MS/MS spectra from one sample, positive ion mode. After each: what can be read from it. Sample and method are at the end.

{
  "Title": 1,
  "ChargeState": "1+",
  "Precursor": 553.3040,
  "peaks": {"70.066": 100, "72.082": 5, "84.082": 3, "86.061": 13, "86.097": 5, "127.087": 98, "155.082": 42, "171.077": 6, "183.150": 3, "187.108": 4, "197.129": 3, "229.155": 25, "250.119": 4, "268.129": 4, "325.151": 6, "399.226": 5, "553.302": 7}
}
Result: Small ions: 171.077 C7H11N2O3+, 155.082 C7H11N2O2+, 127.087 C6H11N2O+. It comes off at 2.3 min.

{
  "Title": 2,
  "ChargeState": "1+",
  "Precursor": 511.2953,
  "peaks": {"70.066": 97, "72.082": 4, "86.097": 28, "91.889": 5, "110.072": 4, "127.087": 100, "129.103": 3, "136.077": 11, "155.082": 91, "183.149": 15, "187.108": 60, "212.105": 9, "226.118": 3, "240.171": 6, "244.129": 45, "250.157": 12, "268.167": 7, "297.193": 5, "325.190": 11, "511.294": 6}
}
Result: Small ions: 155.082 C7H11N2O2+, 127.087 C6H11N2O+. It comes off at 2.3 min.

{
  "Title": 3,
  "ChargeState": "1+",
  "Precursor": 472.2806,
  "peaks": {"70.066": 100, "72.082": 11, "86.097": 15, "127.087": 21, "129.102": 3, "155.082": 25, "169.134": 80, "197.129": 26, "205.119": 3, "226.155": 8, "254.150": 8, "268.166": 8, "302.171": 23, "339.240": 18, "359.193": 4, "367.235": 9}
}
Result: Small ions: 169.134 C9H17N2O+, 155.082 C7H11N2O2+, 127.087 C6H11N2O+, 86.097 C5H12N+. Commonly read as 86.097 (leucine or isoleucine immonium), though other structures fit. It comes off at 2.4 min.

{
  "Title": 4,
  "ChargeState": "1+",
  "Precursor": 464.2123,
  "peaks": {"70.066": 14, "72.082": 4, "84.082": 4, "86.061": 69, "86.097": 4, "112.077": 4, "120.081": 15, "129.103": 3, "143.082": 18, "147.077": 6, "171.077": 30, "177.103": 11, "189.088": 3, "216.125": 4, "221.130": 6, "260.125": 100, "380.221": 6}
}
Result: Small ions: 171.077 C7H11N2O3+, 147.077 C5H11N2O3+, 143.082 C6H11N2O2+, 120.081 C8H10N+, 86.061 C4H8NO+. It comes off at 2.4 min.

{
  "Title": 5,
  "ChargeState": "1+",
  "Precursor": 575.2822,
  "peaks": {"70.066": [100, "C4H8N+"], "84.045": 4, "86.097": [11, "C5H12N+"], "91.890": 3, "98.061": [5, "C5H8NO+"], "101.072": 3, "115.088": [6, "C5H11N2O+"], "120.081": [30, "C8H10N+"], "129.103": [4, "C6H13N2O+"], "216.098": [4, "C8H14N3O4+"], "217.134": [22, "C13H17N2O+"], "226.120": [11, "C10H16N3O3+"], "245.129": [13, "C14H17N2O2+"], "331.161": 10, "428.216": [6, "C18H30N5O7+"]}
}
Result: Likely NC(=O)CCC(NC(=O)C1CCCN1C(=O)C1CCCN1C(=O)C(N)Cc1ccccc1)C(=O)NC(CO)C(=O)O or a close isomer (C27H38N6O8, [M+H]+). Likely class: Polypeptides. Confidence 0.73. It comes off at 2.4 min.
Structure candidates for C27H38N6O8 [M+H]+, most likely first: NC(=O)CCC(NC(=O)C1CCCN1C(=O)C1CCCN1C(=O)C(N)Cc1ccccc1)C(=O)NC(CO)C(=O)O 0.73; not listed 0.27

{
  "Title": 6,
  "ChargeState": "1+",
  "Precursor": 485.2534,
  "peaks": {"60.057": 5, "70.066": [100, "C4H8N+"], "72.082": [10, "C4H10N+"], "84.045": [4, "C4H6NO+"], "86.061": 3, "86.097": [5, "C5H12N+"], "110.072": [5, "C5H8N3+"], "112.088": [6, "C5H10N3+"], "113.072": [4, "C5H9N2O+"], "115.087": [8, "C5H11N2O+"], "118.087": [4, "C5H12NO2+"], "120.082": [6, "C8H10N+"], "127.087": [10, "C6H11N2O+"], "129.102": [8, "C6H13N2O+"], "136.076": [72, "C8H10NO+"], "138.067": 3, "155.082": [26, "C7H11N2O2+"], "158.093": 3, "175.120": [14, "C6H15N4O2+"], "181.098": 3, "206.093": [8, "C10H12N3O2+"], "212.103": [11, "C9H14N3O3+"], "226.120": 3, "232.131": 6, "261.126": 4, "283.177": 4, "303.146": [20, "C15H19N4O3+"], "305.163": [6, "C15H21N4O3+"], "320.172": [8, "C15H22N5O3+"], "321.158": 6, "329.183": [64, "C14H25N4O5+"], "338.183": [50, "C15H24N5O4+"], "485.252": [30, "C24H33N6O5+ (precursor)"]}
}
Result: Ion formula probably C24H33N6O5+. Confidence 0.68. It comes off at 2.4 min.
Structure candidates for C24H32N6O5 [M+H]+, most likely first: Tyr-Arg-Phe, NC(N)=NCCCC(NC(=O)C(N)Cc1ccc(O)cc1)C(=O)NC(Cc1ccccc1)C(=O)O 0.41; not listed 0.59

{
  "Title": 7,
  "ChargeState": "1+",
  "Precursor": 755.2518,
  "peaks": {"70.030": [4, "C3H4NO+"], "70.066": [100, "C4H8N+"], "72.082": 3, "84.046": [6, "C4H6NO+"], "102.056": [5, "C4H8NO2+"], "116.071": 3, "118.087": [5, "C5H12NO2+"], "139.087": [39, "C7H11N2O+"], "140.011": [8, "C2H7NO4P+"], "153.066": 4, "157.098": [8, "C7H13N2O2+"], "167.082": 45, "181.061": [5, "C8H9N2O3+"], "183.113": [8, "C9H15N2O2+"], "185.093": [7, "C8H13N2O3+"], "197.093": [8, "C9H13N2O3+"], "199.108": 27, "209.056": 9, "225.088": 7, "227.067": [5, "C9H11N2O5+"], "227.103": 38, "229.119": 18, "232.110": [4, "C10H19NO3P+"], "236.103": 3, "250.119": [12, "C12H16N3O3+"], "254.115": [6, "C9H21NO5P+"], "268.131": 4, "278.115": [8, "C13H16N3O4+"], "296.124": [51, "C13H18N3O5+"], "296.155": 4, "326.172": [6, "C15H24N3O5+"], "344.182": [22, "C15H26N3O6+"], "347.135": 5, "365.147": 19, "393.141": 5, "413.207": 13}
}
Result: Ion formula probably C27H44N6O17P+. Confidence 0.53. It comes off at 2.4 min.

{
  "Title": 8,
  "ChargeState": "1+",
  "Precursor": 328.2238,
  "peaks": {"70.066": [100, "C4H8N+"], "72.082": [18, "C4H10N+"], "86.097": [8, "C5H12N+"], "116.071": [5, "C5H10NO2+"], "169.134": [23, "C9H17N2O+"], "183.150": [12, "C10H19N2O+"], "185.165": 3, "197.129": [17, "C10H17N2O2+"], "211.145": [5, "C11H19N2O2+"], "229.155": [100, "C11H21N2O3+"], "328.224": [14, "C16H30N3O4+ (precursor)"]}
}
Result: [M+H]+ of C16H29N3O4; a weak lead is Diprotin B, CC(C)CC(NC(=O)C1CCCN1C(=O)C(N)C(C)C)C(=O)O or something close to it. Likely class: Carboxylic acids and derivatives. Confidence 0.52. It comes off at 2.4 min.
Structure candidates for C16H29N3O4 [M+H]+, most likely first: Diprotin B, CC(C)CC(NC(=O)C1CCCN1C(=O)C(N)C(C)C)C(=O)O 0.30; CCC(C)C(NC(=O)C1CCCN1C(=O)C(N)C(C)C)C(=O)O 0.11; not listed 0.59

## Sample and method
Sample origin: Akkermansia muciniphila
Mass spectrometer: Q Exactive
Sample: treatment: chemical mixture added; time: 24 h; strain: ATCC BAA-835; extract: methanol-water 1:1; method: C18 reverse phase, positive ESI, Q Exactive
Study: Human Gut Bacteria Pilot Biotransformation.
